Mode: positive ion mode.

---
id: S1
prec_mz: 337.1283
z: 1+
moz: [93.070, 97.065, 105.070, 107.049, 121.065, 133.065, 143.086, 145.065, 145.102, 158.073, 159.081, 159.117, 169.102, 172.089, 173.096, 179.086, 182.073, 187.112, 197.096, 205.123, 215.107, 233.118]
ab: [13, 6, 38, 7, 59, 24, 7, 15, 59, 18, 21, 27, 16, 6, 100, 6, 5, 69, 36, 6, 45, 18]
ann: ["C7H9+", "C6H9O+", "C8H9+", "C7H7O+", "C8H9O+", "C9H9O+", "C11H11+", "C10H9O+", "C11H13+", "C11H10O+•", "C11H11O+", "C12H15+", "C13H13+", null, "C12H13O+", "C14H11+", null, "C13H15O+", "C14H13O+", "C13H17O2+", "C14H15O2+", "C14H17O3+"]
Result: Ion C17H21O7+, likely [M+H]+ of C17H20O7; structure open. RT 202 s.

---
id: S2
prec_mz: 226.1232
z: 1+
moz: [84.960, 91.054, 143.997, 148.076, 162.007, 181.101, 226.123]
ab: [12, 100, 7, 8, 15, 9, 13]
ann: [null, "C7H7+", null, "C9H10NO+ (loss of C6H6)", null, "C14H13+ (loss of CH3NO)", "C15H16NO+ (precursor)"]
Result: Tentative composition C15H16NO+. RT 264 s.

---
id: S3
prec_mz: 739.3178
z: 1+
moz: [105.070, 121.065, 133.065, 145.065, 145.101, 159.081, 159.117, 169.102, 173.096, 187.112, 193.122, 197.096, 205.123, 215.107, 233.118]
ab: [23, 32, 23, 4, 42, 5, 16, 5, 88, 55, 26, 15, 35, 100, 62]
ann: ["C8H9+", "C8H9O+", "C9H9O+", "C10H9O+", "C11H13+", "C11H11O+", "C12H15+", "C13H13+", "C12H13O+", "C13H15O+", "C12H17O2+", "C14H13O+", "C13H17O2+", "C14H15O2+", "C14H17O3+"]
Result: Tentative composition C36H51O16+. This ion alone may not settle the call. RT 199 s.

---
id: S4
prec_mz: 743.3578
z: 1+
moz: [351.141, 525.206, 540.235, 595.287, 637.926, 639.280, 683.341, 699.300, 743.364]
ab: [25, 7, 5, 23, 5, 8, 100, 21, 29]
ann: ["C16H24NaO7+", null, null, "C32H44NaO9+", null, null, "C36H52NaO11+ (loss of C2H4O2)", "C35H48NaO13+ (loss of C3H8)", "C38H56NaO13+ (precursor)"]
Result: [M+Na]+ of C38H56O13; probably Cucurbitacin B 2-O-beta-D-glucoside, CC(=O)OC(C)(C)C=CC(=O)C(C)(O)C1C(O)CC2(C)C3CC=C4C(CC(OC5OC(CO)C(O)C(O)C5O)C(=O)C4(C)C)C3(C)C(=O)CC12C or a near isomer. A better scan would help confirm this. RT 223 s.
Ranked candidates for C38H56O13 [M+Na]+: Cucurbitacin B 2-O-beta-D-glucoside, CC(=O)OC(C)(C)C=CC(=O)C(C)(O)C1C(O)CC2(C)C3CC=C4C(CC(OC5OC(CO)C(O)C(O)C5O)C(=O)C4(C)C)C3(C)C(=O)CC12C (0.44); CC(=O)OC(C)(C)C=CC(=O)C(C)(O)C1C(OC2OC(CO)C(O)C(O)C2O)CC2(C)C3CC=C4C(CC(O)C(=O)C4(C)C)C3(C)C(=O)CC12C (0.05); CC(=O)OC(C)(C)C=CC(=O)C(C)(O)C1C(O)CC2(C)C3CC=C4C(CC5OC6OC(CO)C(O)C(O)C6OC5(O)C4(C)C)C3(C)C(=O)CC12C (0.04); none of these (0.47)

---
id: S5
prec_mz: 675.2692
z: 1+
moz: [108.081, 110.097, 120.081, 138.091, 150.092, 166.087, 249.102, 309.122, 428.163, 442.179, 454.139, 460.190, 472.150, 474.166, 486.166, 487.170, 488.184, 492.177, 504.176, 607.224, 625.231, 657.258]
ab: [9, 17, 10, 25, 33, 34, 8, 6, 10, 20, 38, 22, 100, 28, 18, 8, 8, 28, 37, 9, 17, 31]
ann: ["C7H10N+", "C7H12N+", "C8H10N+", "C8H12NO+", "C9H12NO+", "C9H12NO2+", "C16H13N2O+", null, null, null, "C26H20N3O5+", null, "C26H22N3O6+", "C26H24N3O6+", "C27H24N3O6+", null, null, "C26H26N3O7+", "C27H26N3O7+", null, "C34H33N4O8+ (loss of CH6O2)", "C35H37N4O9+ (loss of H2O)"]
Result: Ion C35H39N4O10+, likely [M+H]+ of C35H38N4O10; structure open. Class: Tetrapyrroles and derivatives. RT 204 s.

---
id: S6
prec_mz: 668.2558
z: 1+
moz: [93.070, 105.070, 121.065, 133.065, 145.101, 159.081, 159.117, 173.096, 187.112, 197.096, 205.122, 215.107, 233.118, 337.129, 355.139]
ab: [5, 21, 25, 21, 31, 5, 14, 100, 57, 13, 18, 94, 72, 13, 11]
ann: ["C7H9+", "C8H9+", "C8H9O+", "C9H9O+", "C11H13+", "C11H11O+", "C12H15+", "C12H13O+", "C13H15O+", "C14H13O+", "C13H17O2+", "C14H15O2+", "C14H17O3+", "C17H21O7+", "C17H23O8+"]
Result: Ion C31H42NO15+, likely [M+NH4]+ of C31H38O15; structure open. RT 202 s.

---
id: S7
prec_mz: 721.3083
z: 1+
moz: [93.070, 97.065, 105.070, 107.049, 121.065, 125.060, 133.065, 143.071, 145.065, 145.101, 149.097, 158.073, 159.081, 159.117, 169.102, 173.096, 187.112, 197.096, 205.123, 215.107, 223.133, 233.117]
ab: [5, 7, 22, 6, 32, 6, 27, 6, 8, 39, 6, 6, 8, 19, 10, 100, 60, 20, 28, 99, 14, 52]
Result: Formula candidates: C36H49O15+ (100% of fragment height). The first would be C36H48O15 as [M+H]+. If C36H49O15+: assigned ions: 233.117 C14H17O3+, 223.133 C13H19O3+, 215.107 C14H15O2+, 205.123 C13H17O2+, 197.096 C14H13O+, 187.112 C13H15O+, 173.096 C12H13O+, 169.102 C13H13+, 159.117 C12H15+, 159.081 C11H11O+, 149.097 C10H13O+, 145.101 C11H13+, 145.065 C10H9O+, 143.071 C7H11O3+, 133.065 C9H9O+, 125.060 C7H9O2+, 121.065 C8H9O+, 107.049 C7H7O+, 105.070 C8H9+, 97.065 C6H9O+, 93.070 C7H9+. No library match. RT 201 s.

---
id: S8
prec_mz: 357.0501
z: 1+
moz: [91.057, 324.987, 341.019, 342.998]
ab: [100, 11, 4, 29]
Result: Formula candidates: C12H13N4O7S+ (55% of fragment height). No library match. RT 237 s.

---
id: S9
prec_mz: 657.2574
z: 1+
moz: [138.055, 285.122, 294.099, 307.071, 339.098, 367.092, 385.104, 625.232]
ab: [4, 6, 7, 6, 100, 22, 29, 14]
ann: ["C7H8NO2+", "C16H17N2O3+", null, "C17H11N2O4+", "C18H15N2O5+", "C19H15N2O6+", "C19H17N2O7+", "C34H33N4O8+ (loss of CH4O)"]
Result: Tentative composition C35H37N4O9+. RT 230 s.

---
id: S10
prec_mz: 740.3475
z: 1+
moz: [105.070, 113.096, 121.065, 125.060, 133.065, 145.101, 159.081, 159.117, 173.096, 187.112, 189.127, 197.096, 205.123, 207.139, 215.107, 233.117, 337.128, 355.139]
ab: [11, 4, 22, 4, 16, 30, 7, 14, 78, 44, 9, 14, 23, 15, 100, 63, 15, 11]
ann: ["C8H9+", "C7H13O+", "C8H9O+", "C7H9O2+", "C9H9O+", "C11H13+", "C11H11O+", "C12H15+", "C12H13O+", "C13H15O+", "C13H17O+", "C14H13O+", "C13H17O2+", "C13H19O2+", "C14H15O2+", "C14H17O3+", "C17H21O7+", "C17H23O8+"]
Result: Tentative composition C36H54NO15+. RT 212 s.

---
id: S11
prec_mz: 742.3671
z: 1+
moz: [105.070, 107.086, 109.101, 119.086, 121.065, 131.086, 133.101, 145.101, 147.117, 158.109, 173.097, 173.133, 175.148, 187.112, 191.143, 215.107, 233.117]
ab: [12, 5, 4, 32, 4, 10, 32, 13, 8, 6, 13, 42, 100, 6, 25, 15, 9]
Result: Low-mass fragments fit 173.133 C13H17+, 147.117 C11H15+, 145.101 C11H13+, 133.101 C10H13+, 131.086 C10H11+, 119.086 C9H11+, 105.070 C8H9+. Formula candidates: C36H56NO15+ (100% of fragment height). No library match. RT 208 s.

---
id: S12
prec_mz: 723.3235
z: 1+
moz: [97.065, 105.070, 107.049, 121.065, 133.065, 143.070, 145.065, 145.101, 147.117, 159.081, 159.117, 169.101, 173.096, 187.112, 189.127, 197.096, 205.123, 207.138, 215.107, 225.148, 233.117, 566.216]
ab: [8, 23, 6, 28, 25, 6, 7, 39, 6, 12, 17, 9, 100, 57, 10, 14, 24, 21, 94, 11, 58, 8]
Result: Formula candidates: C36H51O15+ (97% of fragment height). The first would be C36H50O15 as [M+H]+. If C36H51O15+: main product ions: 233.117 C14H17O3+, 225.148 C13H21O3+, 215.107 C14H15O2+, 207.138 C13H19O2+, 205.123 C13H17O2+, 197.096 C14H13O+, 189.127 C13H17O+, 187.112 C13H15O+, 173.096 C12H13O+, 169.101 C13H13+, 159.117 C12H15+, 159.081 C11H11O+, 147.117 C11H15+, 145.101 C11H13+, 145.065 C10H9O+, 143.070 C7H11O3+, 133.065 C9H9O+, 121.065 C8H9O+, 107.049 C7H7O+, 105.070 C8H9+, 97.065 C6H9O+. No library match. RT 218 s.

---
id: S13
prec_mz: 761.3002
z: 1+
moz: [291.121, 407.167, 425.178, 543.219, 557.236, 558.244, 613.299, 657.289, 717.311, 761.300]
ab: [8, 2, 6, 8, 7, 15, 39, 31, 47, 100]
ann: ["C14H20NaO5+", "C19H28NaO8+", "C19H30NaO9+", "C27H36NaO10+", null, null, null, null, "C35H50NaO14+ (loss of CO2)", "C36H50NaO16+ (precursor)"]
Result: Ion C36H50NaO16+, likely [M+Na]+ of C36H50O16; structure open. RT 202 s.

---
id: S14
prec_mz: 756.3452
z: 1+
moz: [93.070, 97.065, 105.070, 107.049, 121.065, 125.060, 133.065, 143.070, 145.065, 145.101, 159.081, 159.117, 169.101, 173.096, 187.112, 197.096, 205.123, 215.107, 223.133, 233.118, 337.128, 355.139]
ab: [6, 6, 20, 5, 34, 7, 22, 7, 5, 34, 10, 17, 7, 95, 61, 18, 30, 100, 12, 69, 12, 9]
ann: ["C7H9+", "C6H9O+", "C8H9+", "C7H7O+", "C8H9O+", "C7H9O2+", "C9H9O+", "C7H11O3+", "C10H9O+", "C11H13+", "C11H11O+", "C12H15+", "C13H13+", "C12H13O+", "C13H15O+", "C14H13O+", "C13H17O2+", "C14H15O2+", "C13H19O3+", "C14H17O3+", "C17H21O7+", "C17H23O8+"]
Result: Tentative composition C36H54NO16+. RT 202 s.

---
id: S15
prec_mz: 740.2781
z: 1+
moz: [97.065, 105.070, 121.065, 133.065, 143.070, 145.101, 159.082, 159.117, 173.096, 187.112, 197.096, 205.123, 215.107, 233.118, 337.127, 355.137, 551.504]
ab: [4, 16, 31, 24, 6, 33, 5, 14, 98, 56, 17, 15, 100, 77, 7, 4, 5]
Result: Formula candidates: C34H46NO17+ (93% of fragment height). The first would be C34H42O17 as [M+NH4]+. If C34H46NO17+: fragment formulas: 337.127 C17H21O7+, 233.118 C14H17O3+, 215.107 C14H15O2+, 205.123 C13H17O2+, 197.096 C14H13O+, 187.112 C13H15O+, 173.096 C12H13O+, 159.117 C12H15+, 159.082 C11H11O+, 145.101 C11H13+, 143.070 C7H11O3+, 133.065 C9H9O+, 121.065 C8H9O+, 105.070 C8H9+, 97.065 C6H9O+. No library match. RT 198 s.

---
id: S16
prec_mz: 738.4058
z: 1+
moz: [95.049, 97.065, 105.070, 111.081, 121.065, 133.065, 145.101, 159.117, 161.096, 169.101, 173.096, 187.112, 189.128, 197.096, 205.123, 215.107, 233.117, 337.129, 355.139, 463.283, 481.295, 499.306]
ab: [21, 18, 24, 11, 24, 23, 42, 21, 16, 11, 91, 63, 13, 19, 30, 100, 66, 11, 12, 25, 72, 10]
ann: ["C6H7O+", "C6H9O+", "C8H9+", "C7H11O+", "C8H9O+", "C9H9O+", "C11H13+", "C12H15+", "C11H13O+", "C13H13+", "C12H13O+", "C13H15O+", "C13H17O+", "C14H13O+", "C13H17O2+", "C14H15O2+", "C14H17O3+", "C17H21O7+", "C17H23O8+", null, "C30H41O5+", "C30H43O6+"]
Result: Tentatively Cucurbitacin B 2-O-beta-D-glucoside, CC(=O)OC(C)(C)C=CC(=O)C(C)(O)C1C(O)CC2(C)C3CC=C4C(CC(OC5OC(CO)C(O)C(O)C5O)C(=O)C4(C)C)C3(C)C(=O)CC12C or a related isomer (C38H56O13, [M+NH4]+). RT 223 s.
Ranked candidates for C38H56O13 [M+NH4]+: Cucurbitacin B 2-O-beta-D-glucoside, CC(=O)OC(C)(C)C=CC(=O)C(C)(O)C1C(O)CC2(C)C3CC=C4C(CC(OC5OC(CO)C(O)C(O)C5O)C(=O)C4(C)C)C3(C)C(=O)CC12C (0.14); none of these (0.86)

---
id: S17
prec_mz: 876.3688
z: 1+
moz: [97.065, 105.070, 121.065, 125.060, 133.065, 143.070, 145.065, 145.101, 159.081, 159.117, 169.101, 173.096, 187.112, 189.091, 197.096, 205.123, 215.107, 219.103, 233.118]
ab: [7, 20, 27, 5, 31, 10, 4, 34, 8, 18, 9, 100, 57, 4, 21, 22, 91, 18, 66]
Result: Low-mass fragments fit 169.101 C13H13+, 159.117 C12H15+, 145.101 C11H13+, 121.065 C8H9O+, 105.070 C8H9+, 97.065 C6H9O+. No confident formula. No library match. RT 212 s.

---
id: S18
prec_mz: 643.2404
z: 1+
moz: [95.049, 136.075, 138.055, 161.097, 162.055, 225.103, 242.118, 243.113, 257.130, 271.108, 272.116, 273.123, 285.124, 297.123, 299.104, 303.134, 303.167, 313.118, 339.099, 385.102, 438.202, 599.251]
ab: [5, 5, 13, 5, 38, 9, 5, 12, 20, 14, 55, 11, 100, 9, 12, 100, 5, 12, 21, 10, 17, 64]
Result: Mass differences fit CO2 to 599.251. Low-mass fragments fit 138.055 C7H8NO2+, 95.049 C6H7O+. No confident formula. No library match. RT 207 s.

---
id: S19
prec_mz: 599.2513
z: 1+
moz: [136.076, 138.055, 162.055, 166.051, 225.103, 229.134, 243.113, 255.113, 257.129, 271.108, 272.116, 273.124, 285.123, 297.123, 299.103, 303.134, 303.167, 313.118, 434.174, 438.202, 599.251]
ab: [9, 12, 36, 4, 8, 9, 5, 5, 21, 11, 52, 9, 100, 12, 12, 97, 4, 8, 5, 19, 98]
ann: ["C8H10NO+", "C7H8NO2+", "C9H8NO2+", "C8H8NO3+", "C14H13N2O+", "C14H17N2O+", "C14H15N2O2+", "C15H15N2O2+", "C15H17N2O2+", "C15H15N2O3+", "C15H16N2O3+•", "C15H17N2O3+", "C16H17N2O3+", "C17H17N2O3+", "C16H15N2O4+", "C16H19N2O4+", "C12H23N4O5+", "C17H17N2O4+", "C29H24NO3+", "C24H28N3O5+", "C33H35N4O7+ (precursor)"]
Result: Ion C33H35N4O7+, likely [M+H]+ of C33H34N4O7; structure open. RT 216 s.
Ranked candidates for C33H34N4O7 [M+H]+: C=CC1=C(C)C(=Cc2[nH]c(C=C3N=C(C=C4NC(=O)C(C)=C4C4CO4)C(C)=C3CCC(=O)O)c(CCC(=O)O)c2C)NC1=O (in silico) (0.06); C=CC1=C(C)C(=Cc2[nH]c(C(=O)c3[nH]c(C=C4NC(=O)C(C)=C4CCC(=O)O)c(CCC(=O)O)c3C)c(C)c2C=C)NC1=O (0.03); C=CC1=C(C)C(=Cc2[nH]c(C(=O)c3[nH]c(C=C4NC(=O)C(C)=C4C=C)c(C)c3CCC(=O)O)c(CCC(=O)O)c2C)NC1=O (0.03); none of these (0.88)

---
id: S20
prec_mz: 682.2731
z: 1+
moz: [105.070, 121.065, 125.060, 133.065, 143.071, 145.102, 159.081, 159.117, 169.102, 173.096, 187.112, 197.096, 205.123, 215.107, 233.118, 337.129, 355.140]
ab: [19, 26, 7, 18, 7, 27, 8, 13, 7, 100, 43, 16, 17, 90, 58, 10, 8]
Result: Formula candidates: C32H44NO15+ (100% of fragment height). The first would be C32H40O15 as [M+NH4]+. If C32H44NO15+: main product ions: 355.140 C17H23O8+, 337.129 C17H21O7+, 233.118 C14H17O3+, 215.107 C14H15O2+, 205.123 C13H17O2+, 197.096 C14H13O+, 187.112 C13H15O+, 173.096 C12H13O+, 169.102 C13H13+, 159.117 C12H15+, 159.081 C11H11O+, 145.102 C11H13+, 143.071 C7H11O3+, 133.065 C9H9O+, 125.060 C7H9O2+, 121.065 C8H9O+, 105.070 C8H9+. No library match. RT 206 s.

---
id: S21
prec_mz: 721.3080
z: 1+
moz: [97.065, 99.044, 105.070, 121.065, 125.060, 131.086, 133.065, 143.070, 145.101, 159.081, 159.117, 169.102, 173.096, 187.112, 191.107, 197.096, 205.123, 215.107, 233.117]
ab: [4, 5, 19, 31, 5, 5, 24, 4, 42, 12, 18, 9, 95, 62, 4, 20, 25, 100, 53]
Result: Formula candidates: C36H49O15+ (100% of fragment height). The first would be C36H48O15 as [M+H]+. If C36H49O15+: assigned ions: 233.117 C14H17O3+, 215.107 C14H15O2+, 205.123 C13H17O2+, 197.096 C14H13O+, 191.107 C12H15O2+, 187.112 C13H15O+, 173.096 C12H13O+, 169.102 C13H13+, 159.117 C12H15+, 159.081 C11H11O+, 145.101 C11H13+, 143.070 C7H11O3+, 133.065 C9H9O+, 131.086 C10H11+, 125.060 C7H9O2+, 121.065 C8H9O+, 105.070 C8H9+, 99.044 C5H7O2+, 97.065 C6H9O+. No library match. RT 224 s.

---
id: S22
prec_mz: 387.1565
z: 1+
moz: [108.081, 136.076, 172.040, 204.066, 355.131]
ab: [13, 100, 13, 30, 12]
ann: ["C7H10N+", "C8H10NO+", "C10H6NO2+", "C11H10NO3+", "C19H19N2O5+ (loss of CH4O)"]
Result: Ion C20H23N2O6+, likely [M+H]+ of C20H22N2O6; structure open. This ion alone may not settle the call. RT 206 s.

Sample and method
Species: Cucumis melo (melon)
Instrument: Q Exactive
Run details: material: leaves; time: 5 days; treatment: co-inoculation Pseudomonas chlororaphis 1606 + Bacillus subtilis triple mutant
Data set: bacterized leaves
Repository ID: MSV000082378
